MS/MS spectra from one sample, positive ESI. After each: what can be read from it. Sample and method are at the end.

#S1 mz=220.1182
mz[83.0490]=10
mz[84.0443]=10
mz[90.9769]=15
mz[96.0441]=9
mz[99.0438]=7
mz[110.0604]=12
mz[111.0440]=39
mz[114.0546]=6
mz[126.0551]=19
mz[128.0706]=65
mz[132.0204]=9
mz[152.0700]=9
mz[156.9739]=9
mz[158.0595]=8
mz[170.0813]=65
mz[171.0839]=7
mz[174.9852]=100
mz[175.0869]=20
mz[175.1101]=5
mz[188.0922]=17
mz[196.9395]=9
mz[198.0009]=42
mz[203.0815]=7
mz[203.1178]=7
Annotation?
By mass alone: 114.0546 C5H8NO2+, 84.0443 C4H6NO+. Retention 1.5 min.

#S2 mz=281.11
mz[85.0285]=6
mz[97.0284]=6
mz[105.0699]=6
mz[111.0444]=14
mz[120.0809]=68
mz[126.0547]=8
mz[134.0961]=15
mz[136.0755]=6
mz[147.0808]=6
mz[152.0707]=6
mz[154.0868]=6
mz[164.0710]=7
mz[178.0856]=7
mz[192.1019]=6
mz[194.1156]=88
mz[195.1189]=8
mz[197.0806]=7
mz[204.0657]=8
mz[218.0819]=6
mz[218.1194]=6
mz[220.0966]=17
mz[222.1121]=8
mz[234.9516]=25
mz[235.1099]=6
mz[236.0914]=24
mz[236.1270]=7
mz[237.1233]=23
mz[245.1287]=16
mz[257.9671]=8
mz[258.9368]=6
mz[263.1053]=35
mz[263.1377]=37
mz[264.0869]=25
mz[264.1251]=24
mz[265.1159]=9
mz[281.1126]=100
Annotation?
By mass alone: 120.0809 C8H10N+, 85.0285 C4H5O2+. Retention 1.5 min.

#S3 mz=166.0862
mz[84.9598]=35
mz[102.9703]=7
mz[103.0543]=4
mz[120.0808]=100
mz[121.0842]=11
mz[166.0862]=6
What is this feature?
By mass alone: 120.0808 C8H10N+. Retention 1.5 min.

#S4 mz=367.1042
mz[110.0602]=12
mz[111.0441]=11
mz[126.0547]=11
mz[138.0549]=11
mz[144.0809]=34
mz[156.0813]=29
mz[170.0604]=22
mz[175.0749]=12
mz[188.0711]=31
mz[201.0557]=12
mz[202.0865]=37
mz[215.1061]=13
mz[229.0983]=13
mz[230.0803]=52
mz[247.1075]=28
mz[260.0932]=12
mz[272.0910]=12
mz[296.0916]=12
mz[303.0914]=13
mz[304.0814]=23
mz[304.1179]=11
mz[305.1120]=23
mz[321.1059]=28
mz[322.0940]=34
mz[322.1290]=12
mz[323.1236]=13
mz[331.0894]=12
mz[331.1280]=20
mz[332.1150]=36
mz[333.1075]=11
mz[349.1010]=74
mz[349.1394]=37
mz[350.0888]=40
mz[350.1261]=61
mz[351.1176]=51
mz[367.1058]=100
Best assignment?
By mass alone: 156.0813 C11H10N+, 144.0809 C10H10N+. Retention 1.5 min.

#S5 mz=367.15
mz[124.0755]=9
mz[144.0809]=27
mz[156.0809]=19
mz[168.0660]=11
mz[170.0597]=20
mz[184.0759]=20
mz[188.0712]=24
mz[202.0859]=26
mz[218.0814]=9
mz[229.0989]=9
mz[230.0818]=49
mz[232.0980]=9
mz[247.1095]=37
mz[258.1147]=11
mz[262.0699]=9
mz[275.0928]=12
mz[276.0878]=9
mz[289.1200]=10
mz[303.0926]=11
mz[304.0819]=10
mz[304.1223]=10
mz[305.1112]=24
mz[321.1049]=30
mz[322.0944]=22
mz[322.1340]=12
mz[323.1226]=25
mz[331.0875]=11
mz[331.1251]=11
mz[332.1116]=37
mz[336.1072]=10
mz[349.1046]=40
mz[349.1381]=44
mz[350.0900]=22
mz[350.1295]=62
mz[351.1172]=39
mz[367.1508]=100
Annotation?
By mass alone: 156.0809 C11H10N+, 144.0809 C10H10N+. Retention 1.5 min.

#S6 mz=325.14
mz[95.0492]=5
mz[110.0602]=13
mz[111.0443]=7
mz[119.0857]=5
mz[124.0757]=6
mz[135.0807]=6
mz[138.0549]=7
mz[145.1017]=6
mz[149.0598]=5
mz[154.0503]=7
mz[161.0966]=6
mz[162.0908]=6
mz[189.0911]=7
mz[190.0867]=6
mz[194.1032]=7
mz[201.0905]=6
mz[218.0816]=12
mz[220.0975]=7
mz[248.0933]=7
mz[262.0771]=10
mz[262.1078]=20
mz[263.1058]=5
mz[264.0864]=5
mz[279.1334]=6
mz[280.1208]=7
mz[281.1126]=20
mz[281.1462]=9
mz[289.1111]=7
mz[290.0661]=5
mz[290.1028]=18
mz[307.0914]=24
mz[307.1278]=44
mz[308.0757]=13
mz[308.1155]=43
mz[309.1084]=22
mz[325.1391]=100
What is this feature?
By mass alone: 145.1017 C11H13+, 119.0857 C9H11+. Retention 1.5 min.

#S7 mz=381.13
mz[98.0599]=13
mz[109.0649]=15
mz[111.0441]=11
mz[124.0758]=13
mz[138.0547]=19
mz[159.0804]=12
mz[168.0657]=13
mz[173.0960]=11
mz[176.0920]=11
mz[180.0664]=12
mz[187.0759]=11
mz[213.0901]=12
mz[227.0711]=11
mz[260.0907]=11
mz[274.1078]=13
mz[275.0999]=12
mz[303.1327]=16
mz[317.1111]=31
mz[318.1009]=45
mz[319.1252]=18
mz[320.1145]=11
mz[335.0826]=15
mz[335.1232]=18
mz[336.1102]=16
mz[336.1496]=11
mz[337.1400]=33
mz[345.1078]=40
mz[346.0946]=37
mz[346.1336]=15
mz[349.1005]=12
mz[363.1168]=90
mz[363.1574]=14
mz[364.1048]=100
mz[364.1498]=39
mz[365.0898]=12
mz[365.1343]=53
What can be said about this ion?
No confident match or formula. Retention 1.5 min.

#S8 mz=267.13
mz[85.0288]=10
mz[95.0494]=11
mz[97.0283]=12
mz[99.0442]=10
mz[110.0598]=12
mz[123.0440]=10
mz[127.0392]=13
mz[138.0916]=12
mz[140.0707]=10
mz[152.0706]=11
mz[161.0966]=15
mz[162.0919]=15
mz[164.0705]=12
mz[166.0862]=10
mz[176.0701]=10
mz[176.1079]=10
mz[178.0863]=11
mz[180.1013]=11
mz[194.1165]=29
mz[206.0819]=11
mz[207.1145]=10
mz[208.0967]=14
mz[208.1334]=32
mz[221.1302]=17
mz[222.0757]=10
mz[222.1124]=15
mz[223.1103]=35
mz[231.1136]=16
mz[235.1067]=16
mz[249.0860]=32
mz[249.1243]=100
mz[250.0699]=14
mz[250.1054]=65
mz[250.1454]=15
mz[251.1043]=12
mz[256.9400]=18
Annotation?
By mass alone: 85.0288 C4H5O2+. Retention 1.6 min.

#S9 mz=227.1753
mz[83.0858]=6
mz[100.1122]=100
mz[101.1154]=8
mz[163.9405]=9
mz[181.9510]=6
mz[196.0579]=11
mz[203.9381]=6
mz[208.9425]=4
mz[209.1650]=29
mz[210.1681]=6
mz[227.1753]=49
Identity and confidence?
By mass alone: 100.1122 C6H14N+, 83.0858 C6H11+. Retention 1.6 min.

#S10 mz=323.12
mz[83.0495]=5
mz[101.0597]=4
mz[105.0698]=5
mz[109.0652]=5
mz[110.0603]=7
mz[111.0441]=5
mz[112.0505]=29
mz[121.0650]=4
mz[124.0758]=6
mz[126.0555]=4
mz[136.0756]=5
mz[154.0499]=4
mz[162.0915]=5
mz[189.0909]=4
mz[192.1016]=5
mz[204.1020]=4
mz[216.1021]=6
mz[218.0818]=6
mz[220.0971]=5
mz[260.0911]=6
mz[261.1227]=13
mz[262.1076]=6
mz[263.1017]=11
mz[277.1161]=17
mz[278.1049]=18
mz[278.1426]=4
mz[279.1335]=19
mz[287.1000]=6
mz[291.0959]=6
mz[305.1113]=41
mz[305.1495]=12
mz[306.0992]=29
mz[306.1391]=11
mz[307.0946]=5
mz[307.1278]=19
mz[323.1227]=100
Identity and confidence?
By mass alone: 105.0698 C8H9+. Retention 1.6 min.

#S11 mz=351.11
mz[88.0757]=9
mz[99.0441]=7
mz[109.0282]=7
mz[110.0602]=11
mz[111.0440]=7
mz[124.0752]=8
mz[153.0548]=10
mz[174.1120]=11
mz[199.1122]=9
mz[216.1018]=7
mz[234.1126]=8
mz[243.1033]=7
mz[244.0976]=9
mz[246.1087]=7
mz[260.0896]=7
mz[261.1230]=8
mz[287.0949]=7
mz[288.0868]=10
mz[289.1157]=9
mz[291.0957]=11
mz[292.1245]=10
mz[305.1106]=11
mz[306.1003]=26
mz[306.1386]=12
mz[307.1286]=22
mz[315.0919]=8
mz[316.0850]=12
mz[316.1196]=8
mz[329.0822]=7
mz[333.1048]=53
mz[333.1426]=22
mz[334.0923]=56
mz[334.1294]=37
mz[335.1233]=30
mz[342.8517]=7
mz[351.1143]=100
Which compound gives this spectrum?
By mass alone: 88.0757 C4H10NO+. Retention 1.6 min.

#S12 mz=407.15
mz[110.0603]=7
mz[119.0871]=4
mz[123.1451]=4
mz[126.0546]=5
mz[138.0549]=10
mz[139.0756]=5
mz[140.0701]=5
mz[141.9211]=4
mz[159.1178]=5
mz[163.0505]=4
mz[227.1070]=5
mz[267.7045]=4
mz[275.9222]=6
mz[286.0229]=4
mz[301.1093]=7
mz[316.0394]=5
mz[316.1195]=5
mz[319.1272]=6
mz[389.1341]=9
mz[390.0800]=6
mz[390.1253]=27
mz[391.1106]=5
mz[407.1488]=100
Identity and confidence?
By mass alone: 159.1178 C12H15+. Retention 1.6 min.

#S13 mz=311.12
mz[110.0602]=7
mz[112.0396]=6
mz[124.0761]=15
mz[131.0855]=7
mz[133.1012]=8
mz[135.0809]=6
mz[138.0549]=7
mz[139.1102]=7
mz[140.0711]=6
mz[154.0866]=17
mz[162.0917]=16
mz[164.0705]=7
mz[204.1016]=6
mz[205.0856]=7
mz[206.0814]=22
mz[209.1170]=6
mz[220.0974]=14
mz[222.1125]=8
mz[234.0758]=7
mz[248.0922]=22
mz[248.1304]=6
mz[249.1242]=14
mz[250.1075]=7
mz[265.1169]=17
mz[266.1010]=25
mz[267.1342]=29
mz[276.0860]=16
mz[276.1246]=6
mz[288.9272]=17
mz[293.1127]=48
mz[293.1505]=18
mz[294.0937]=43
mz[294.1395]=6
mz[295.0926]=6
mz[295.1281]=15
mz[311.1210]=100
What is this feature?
Reads as metal adduct ion. Retention 1.6 min.

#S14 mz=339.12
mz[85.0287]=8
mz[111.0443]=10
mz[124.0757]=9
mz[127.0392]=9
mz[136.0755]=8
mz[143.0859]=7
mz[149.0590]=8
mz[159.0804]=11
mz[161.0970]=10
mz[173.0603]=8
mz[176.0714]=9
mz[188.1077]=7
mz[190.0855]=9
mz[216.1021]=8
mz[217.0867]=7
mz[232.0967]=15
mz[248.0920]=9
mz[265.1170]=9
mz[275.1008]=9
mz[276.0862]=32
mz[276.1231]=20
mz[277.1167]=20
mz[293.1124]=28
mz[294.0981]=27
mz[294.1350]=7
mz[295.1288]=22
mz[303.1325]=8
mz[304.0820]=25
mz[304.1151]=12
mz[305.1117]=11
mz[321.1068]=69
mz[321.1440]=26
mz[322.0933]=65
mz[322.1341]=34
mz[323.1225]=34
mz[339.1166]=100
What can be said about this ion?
By mass alone: 143.0859 C11H11+, 85.0287 C4H5O2+. Retention 1.7 min.

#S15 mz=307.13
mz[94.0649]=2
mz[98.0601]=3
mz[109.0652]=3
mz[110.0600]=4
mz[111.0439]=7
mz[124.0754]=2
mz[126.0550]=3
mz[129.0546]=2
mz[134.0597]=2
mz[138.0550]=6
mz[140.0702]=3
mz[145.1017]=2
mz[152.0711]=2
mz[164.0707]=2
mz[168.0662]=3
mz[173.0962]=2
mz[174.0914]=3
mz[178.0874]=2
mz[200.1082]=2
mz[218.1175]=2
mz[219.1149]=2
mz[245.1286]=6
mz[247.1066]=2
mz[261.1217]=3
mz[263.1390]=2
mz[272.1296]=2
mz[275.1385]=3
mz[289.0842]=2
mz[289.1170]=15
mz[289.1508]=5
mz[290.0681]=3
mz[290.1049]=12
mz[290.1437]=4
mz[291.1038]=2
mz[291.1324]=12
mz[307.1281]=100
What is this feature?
By mass alone: 145.1017 C11H13+, 94.0649 C6H8N+. Retention 1.7 min.

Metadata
Source given for the study: environmental samples
Acquired on: Q Exactive
Preparation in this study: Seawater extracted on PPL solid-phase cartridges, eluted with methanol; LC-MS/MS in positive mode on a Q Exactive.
Method: positive mode
Material: seawater dissolved organic matter
Extract: PPL solid-phase extraction
Dataset: Marine DOM Hawaii K-Bay Survey
MassIVE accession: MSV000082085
